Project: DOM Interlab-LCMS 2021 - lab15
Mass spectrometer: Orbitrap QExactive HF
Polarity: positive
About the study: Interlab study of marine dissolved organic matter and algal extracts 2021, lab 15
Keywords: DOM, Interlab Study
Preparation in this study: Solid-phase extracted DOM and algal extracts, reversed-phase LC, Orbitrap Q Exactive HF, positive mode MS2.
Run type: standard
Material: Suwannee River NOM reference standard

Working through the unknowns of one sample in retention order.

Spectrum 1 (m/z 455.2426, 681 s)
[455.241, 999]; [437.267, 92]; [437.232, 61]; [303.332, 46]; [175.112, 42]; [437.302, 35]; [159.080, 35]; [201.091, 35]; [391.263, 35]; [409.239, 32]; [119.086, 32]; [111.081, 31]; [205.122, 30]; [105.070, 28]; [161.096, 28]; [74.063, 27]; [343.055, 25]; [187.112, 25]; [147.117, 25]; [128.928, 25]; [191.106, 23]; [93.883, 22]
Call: Precursor loses CH2O2 to 409.239. Fragments with one fitting formula: 147.117 C11H15+, 119.086 C9H11+, 111.081 C7H11O+, 105.070 C8H9+.

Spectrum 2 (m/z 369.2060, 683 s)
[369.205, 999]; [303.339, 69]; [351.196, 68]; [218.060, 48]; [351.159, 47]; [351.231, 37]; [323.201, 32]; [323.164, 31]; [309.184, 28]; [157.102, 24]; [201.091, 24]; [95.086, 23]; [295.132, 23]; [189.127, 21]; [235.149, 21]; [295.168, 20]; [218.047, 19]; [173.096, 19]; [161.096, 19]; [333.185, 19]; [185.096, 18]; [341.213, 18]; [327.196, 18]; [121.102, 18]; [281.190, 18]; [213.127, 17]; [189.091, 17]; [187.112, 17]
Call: Precursor loses H2O to 351.196, CO to 341.213, 2 H2O to 333.185, C2H2O to 327.196. Fragments with one fitting formula: 157.102 C12H13+, 121.102 C9H13+, 95.086 C7H11+.

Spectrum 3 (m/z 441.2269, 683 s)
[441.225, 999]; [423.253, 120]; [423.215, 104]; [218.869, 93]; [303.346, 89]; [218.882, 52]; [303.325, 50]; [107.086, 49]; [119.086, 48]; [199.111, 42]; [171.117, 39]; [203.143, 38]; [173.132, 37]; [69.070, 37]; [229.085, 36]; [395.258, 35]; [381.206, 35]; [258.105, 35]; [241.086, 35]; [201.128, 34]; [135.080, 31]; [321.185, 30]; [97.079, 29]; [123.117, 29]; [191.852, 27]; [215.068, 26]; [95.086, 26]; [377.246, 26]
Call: Fragments with one fitting formula: 171.117 C13H15+, 123.117 C9H15+, 119.086 C9H11+, 107.086 C8H11+, 95.086 C7H11+, 69.070 C5H9+.

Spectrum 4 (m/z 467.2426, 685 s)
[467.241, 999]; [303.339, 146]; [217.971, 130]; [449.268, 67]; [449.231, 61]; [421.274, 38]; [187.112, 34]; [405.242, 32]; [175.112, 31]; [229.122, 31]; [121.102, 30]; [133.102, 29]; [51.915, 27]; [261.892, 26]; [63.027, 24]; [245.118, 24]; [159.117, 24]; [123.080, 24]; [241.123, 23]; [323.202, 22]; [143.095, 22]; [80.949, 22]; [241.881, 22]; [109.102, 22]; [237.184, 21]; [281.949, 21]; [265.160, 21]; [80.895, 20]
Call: Fragments with one fitting formula: 133.102 C10H13+, 121.102 C9H13+, 109.102 C8H13+.

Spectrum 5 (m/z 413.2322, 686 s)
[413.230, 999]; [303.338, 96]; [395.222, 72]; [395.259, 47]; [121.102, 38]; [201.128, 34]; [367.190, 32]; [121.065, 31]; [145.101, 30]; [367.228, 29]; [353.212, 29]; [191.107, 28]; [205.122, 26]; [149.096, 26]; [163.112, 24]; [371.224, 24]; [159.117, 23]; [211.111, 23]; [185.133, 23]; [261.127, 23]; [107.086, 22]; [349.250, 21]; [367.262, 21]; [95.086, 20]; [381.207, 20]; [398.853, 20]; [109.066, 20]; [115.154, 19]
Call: Precursor loses H2O to 395.222, C2H2O to 371.224, CH2O2 to 367.228, C2H4O2 to 353.212. Fragments with one fitting formula: 159.117 C12H15+, 145.101 C11H13+, 121.102 C9H13+, 121.065 C8H9O+, 109.066 C7H9O+, 107.086 C8H11+, 95.086 C7H11+.

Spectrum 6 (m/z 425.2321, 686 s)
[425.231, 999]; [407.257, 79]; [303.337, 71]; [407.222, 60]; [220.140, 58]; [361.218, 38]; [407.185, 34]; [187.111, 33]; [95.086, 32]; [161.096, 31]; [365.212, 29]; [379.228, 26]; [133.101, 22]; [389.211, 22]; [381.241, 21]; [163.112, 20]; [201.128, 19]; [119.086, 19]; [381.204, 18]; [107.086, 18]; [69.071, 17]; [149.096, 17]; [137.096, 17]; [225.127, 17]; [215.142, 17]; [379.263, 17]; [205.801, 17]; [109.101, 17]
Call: Precursor loses CH2O2 to 379.228, C2H4O2 to 365.212, CH2O2 + H2O to 361.218. Fragments with one fitting formula: 149.096 C10H13O+, 119.086 C9H11+, 109.101 C8H13+, 107.086 C8H11+, 95.086 C7H11+, 69.071 C5H9+.

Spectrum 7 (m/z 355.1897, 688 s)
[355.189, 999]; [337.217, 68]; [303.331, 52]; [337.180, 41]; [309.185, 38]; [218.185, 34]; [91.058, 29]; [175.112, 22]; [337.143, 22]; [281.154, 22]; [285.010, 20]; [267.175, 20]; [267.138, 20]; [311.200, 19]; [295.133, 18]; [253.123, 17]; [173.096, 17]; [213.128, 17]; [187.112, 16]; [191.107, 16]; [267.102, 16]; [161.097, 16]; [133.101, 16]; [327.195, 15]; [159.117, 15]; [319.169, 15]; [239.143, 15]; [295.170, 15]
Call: Precursor loses H2O to 337.180, CO to 327.195, 2 H2O to 319.169, CH2O2 to 309.185. Fragments with one fitting formula: 159.117 C12H15+, 133.101 C10H13+.

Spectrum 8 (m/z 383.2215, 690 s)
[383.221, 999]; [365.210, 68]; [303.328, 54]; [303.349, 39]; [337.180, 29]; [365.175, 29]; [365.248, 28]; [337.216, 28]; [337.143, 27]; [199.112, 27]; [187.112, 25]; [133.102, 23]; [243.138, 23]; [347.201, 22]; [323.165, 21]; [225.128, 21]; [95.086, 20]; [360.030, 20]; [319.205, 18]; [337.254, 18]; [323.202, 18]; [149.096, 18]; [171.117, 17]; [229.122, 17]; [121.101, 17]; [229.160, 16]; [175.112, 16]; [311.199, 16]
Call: Precursor loses 2 H2O to 347.201, CH2O2 to 337.216, C2H4O2 to 323.202. Fragments with one fitting formula: 171.117 C13H15+, 133.102 C10H13+, 121.101 C9H13+, 95.086 C7H11+.

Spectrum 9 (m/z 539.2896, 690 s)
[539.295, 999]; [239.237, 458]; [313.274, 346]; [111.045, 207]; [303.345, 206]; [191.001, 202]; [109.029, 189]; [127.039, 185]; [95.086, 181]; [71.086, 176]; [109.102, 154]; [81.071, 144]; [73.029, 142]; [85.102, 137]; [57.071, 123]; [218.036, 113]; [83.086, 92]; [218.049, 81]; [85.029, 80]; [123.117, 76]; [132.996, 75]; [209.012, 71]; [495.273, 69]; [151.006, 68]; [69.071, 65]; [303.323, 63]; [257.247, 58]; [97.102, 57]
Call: Fragments with one fitting formula: 127.039 C6H7O3+, 123.117 C9H15+, 111.045 C6H7O2+, 109.102 C8H13+, 109.029 C6H5O2+, 97.102 C7H13+, 95.086 C7H11+, 85.102 C6H13+, 85.029 C4H5O2+, 83.086 C6H11+, 81.071 C6H9+, 73.029 C3H5O2+, 71.086 C5H11+, 69.071 C5H9+, 57.071 C4H9+. Tentative formulas, best first: C26H43N4O6S+, score 0.11.

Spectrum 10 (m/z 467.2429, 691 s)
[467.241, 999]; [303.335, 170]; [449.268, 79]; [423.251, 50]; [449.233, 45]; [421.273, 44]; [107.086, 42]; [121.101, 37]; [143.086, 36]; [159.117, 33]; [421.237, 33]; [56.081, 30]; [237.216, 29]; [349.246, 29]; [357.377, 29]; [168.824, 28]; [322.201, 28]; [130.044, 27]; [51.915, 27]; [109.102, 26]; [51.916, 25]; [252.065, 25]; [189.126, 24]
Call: Precursor loses H2O to 449.233. Fragments with one fitting formula: 159.117 C12H15+, 143.086 C11H11+, 121.101 C9H13+, 109.102 C8H13+, 107.086 C8H11+.

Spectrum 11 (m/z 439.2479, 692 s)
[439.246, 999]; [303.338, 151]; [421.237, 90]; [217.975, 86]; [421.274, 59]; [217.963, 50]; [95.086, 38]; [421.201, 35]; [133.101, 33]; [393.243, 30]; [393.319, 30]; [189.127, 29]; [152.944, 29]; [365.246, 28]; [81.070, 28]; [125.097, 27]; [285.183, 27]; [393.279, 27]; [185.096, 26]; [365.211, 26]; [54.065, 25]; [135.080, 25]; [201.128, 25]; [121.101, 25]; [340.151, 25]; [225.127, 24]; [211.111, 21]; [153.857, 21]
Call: Precursor loses CH2O2 to 393.243. Fragments with one fitting formula: 133.101 C10H13+, 125.097 C8H13O+, 121.101 C9H13+, 95.086 C7H11+, 81.070 C6H9+.

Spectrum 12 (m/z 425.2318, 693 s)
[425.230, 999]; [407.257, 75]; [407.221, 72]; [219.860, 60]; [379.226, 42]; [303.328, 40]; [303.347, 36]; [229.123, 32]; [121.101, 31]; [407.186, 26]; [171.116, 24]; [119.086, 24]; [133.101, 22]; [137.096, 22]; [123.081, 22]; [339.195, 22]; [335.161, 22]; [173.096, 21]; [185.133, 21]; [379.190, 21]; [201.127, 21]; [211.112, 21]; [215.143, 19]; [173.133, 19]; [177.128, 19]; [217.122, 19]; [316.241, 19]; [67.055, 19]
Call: Fragments with one fitting formula: 173.133 C13H17+, 133.101 C10H13+, 123.081 C8H11O+, 121.101 C9H13+, 119.086 C9H11+, 67.055 C5H7+.

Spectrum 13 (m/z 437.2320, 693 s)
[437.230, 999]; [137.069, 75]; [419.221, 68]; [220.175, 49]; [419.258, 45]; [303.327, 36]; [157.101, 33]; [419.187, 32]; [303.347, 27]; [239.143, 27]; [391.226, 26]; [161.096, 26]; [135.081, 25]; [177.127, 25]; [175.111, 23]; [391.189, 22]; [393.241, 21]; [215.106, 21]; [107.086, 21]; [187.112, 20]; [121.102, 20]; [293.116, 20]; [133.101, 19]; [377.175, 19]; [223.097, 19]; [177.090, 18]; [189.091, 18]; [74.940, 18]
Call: Fragments with one fitting formula: 157.101 C12H13+, 133.101 C10H13+, 121.102 C9H13+, 107.086 C8H11+.

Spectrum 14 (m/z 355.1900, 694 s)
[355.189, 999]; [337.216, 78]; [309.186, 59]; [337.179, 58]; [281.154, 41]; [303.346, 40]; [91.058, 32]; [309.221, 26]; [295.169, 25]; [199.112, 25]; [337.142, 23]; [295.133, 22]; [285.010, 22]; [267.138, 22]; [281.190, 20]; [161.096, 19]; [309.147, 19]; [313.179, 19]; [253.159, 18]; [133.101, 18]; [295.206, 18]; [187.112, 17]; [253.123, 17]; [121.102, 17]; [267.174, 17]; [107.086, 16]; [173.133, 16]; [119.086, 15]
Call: Precursor loses CH2O2 to 309.186, C2H4O2 to 295.169, C2H2O3 to 281.190. Fragments with one fitting formula: 173.133 C13H17+, 133.101 C10H13+, 121.102 C9H13+, 119.086 C9H11+, 107.086 C8H11+.

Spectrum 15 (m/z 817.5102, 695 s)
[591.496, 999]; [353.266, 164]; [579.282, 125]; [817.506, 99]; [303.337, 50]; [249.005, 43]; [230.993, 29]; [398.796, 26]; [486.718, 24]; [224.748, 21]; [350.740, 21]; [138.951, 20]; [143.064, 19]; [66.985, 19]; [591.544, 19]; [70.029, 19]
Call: A weak lead: SQDG 32:0, C41H78O12S, [M+Na]+.
Peak formulas, by exact mass: 579.282 = C25H48NaO11S+; 817.506 = precursor

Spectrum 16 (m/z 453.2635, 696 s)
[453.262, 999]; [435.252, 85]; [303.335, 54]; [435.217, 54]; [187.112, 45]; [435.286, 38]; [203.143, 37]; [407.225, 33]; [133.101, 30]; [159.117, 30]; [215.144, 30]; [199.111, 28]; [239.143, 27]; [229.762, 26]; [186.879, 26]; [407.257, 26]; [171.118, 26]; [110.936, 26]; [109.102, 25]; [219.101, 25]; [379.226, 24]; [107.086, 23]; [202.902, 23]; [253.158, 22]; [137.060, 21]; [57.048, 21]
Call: Fragments with one fitting formula: 171.118 C13H15+, 133.101 C10H13+, 109.102 C8H13+, 107.086 C8H11+.

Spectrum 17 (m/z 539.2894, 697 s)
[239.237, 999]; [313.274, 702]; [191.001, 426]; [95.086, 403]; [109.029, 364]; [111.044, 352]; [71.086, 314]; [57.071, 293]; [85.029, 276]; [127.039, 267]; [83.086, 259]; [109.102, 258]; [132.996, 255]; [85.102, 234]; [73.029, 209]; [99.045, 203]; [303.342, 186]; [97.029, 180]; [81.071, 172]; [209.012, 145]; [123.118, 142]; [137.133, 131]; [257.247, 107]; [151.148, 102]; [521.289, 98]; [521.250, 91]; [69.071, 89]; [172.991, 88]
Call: Fragments with one fitting formula: 151.148 C11H19+, 137.133 C10H17+, 127.039 C6H7O3+, 123.118 C9H15+, 111.044 C6H7O2+, 109.102 C8H13+, 109.029 C6H5O2+, 99.045 C5H7O2+, 97.029 C5H5O2+, 95.086 C7H11+, 85.102 C6H13+, 85.029 C4H5O2+, 83.086 C6H11+, 81.071 C6H9+, 73.029 C3H5O2+, 71.086 C5H11+, 69.071 C5H9+, 57.071 C4H9+. Tentative formulas, best first: C26H43N4O6S+, score 0.10.

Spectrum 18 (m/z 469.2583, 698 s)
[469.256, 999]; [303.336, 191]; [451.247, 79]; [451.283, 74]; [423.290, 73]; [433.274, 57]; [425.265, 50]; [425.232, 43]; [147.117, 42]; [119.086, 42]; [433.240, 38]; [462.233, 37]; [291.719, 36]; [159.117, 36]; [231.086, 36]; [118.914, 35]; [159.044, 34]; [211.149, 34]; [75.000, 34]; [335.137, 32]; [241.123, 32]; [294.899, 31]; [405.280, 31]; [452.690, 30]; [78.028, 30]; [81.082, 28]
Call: Precursor loses 2 H2O to 433.240. Fragments with one fitting formula: 159.117 C12H15+, 119.086 C9H11+.

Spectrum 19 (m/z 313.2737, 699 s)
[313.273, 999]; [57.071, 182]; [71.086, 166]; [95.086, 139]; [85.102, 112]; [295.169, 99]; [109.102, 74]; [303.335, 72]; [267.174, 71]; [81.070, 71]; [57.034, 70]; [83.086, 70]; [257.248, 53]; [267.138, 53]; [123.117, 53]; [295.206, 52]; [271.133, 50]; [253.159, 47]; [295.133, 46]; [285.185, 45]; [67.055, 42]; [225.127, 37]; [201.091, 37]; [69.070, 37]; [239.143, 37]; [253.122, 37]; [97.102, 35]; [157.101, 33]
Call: A weak lead: MG 16:0, C19H38O4, [M+H-H2O]+.
Peak formulas, by exact mass: 57.034 = C3H5O+; 57.071 = C4H9+; 67.055 = C5H7+; 69.070 = C5H9+; 71.086 = C5H11+; 81.070 = C6H9+; 83.086 = C6H11+; 85.102 = C6H13+; 95.086 = C7H11+; 97.102 = C7H13+; 109.102 = C8H13+; 123.117 = C9H15+; 257.248 = C16H33O2+ loss of C3H4O; 313.273 = precursor
